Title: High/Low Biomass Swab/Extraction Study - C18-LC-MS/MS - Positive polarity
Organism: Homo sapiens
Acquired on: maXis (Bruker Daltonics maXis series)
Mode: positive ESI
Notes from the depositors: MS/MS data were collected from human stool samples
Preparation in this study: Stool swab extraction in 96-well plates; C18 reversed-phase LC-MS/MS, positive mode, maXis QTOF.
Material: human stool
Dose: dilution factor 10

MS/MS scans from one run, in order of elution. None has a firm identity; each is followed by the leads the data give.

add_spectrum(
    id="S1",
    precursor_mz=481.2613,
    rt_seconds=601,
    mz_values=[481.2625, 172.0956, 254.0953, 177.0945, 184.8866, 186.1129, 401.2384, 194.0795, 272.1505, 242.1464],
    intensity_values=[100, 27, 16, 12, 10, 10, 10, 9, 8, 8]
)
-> No formula scored well. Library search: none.

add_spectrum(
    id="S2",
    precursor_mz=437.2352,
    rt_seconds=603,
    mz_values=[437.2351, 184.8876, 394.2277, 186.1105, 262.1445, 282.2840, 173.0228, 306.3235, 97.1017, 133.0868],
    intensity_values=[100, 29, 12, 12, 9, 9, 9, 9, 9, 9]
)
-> Losses from the precursor: HNCO to 394.2277. Low-mass fragments fit 97.1017 C7H13+. No formula scored well. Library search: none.

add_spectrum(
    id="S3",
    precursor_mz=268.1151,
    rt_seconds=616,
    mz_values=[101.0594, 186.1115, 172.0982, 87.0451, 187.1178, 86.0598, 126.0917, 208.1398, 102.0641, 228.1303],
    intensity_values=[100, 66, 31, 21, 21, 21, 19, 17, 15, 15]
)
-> Low-mass fragments fit 126.0917 C7H12NO+, 101.0594 C5H9O2+, 86.0598 C4H8NO+. No formula scored well. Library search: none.
